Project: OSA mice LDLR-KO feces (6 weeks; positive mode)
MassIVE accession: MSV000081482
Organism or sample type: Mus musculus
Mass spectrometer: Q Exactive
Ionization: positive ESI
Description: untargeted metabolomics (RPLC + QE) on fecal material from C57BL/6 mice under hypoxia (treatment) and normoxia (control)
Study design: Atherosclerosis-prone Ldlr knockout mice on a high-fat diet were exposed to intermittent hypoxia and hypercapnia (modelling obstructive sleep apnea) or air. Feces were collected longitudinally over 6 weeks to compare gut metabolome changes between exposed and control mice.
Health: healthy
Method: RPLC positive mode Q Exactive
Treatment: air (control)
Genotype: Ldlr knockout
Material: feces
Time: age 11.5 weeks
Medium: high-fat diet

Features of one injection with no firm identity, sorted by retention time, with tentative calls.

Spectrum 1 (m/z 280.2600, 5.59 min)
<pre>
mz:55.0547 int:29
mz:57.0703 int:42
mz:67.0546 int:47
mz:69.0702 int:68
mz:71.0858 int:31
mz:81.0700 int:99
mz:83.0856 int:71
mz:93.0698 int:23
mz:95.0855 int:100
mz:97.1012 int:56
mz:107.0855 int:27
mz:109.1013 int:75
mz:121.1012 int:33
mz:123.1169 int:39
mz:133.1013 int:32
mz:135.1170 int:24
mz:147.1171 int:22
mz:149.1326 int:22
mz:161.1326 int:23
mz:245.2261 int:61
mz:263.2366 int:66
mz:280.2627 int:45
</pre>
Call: By mass alone: 71.0858 C5H11+, 69.0702 C5H9+, 67.0546 C5H7+, 57.0703 C4H9+, 55.0547 C4H7+. Formula: undetermined. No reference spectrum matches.

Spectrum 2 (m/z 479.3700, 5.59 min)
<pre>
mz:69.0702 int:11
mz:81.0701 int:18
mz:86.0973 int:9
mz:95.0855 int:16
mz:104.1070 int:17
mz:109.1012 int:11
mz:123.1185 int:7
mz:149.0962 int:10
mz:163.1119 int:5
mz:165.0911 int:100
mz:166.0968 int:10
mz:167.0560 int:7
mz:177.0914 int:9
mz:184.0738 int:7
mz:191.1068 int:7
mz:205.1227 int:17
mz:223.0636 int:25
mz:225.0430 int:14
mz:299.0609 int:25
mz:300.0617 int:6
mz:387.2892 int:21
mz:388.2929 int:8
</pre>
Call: Likely formula C29H50O5 ([M+H]+, ion C29H51O5+). Likely class: Prenol lipids.
Peak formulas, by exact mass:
69.0702: C5H9+
81.0701: C6H9+
95.0855: C7H11+
109.1012: C8H13+
149.0962: C10H13O+
163.1119: C11H15O+
165.0911: C10H13O2+
177.0914: C11H13O2+
191.1068: C12H15O2+
205.1227: C13H17O2+
Chance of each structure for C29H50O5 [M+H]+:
Cc1c(C)c2c(c(C)c1O)CCC(C)(CCCC(C)CCCC(C)(O)CCC(O)C(C)(C)O)O2 (0.30)
Cc1c(C)c2c(c(C)c1O)CCC(C)(CCCC(CO)CCCC(CO)CCCC(C)CO)O2 (0.10)
CCC(O)C(O)CCC(C)(O)CCCC(C)CCCC1(C)CCc2c(C)c(O)c(C)c(C)c2O1 (0.09)
CC1=C(C)C(=O)C(CCC(C)(O)CCCC(C)CCCC(C)(O)CCC(O)C(C)C)=C(C)C1=O (0.03)
something else (0.48)

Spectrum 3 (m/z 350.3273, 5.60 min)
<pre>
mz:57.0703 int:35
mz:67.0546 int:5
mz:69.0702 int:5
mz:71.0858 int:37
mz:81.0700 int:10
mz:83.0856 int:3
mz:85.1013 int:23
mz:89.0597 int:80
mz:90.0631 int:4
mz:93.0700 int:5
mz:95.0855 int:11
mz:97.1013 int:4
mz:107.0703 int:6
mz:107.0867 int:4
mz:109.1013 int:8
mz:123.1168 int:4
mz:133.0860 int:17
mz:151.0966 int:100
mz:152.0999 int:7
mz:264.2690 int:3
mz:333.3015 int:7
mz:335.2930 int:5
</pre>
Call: Tentatively 2-[2-(2-tridecoxyethoxy)ethoxy]ethanol, CCCCCCCCCCCCCOCCOCCOCCO or a related isomer (C19H40O4, [M+NH4]+). Likely class: Organooxygen compounds.
Peak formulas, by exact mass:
57.0703: C4H9+
67.0546: C5H7+
69.0702: C5H9+
71.0858: C5H11+
81.0700: C6H9+
85.1013: C6H13+
93.0700: C7H9+
95.0855: C7H11+
97.1013: C7H13+
107.0703: C4H11O3+
109.1013: C8H13+
151.0966: C6H15O4+
333.3015: C19H41O4+ (loss of NH3)
Chance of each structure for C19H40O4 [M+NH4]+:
2-[2-(2-tridecoxyethoxy)ethoxy]ethanol, CCCCCCCCCCCCCOCCOCCOCCO (0.57)
2-[2-[2-(11-methyldodecoxy)ethoxy]ethoxy]ethanol, CC(C)CCCCCCCCCCOCCOCCOCCO (0.07)
something else (0.36)
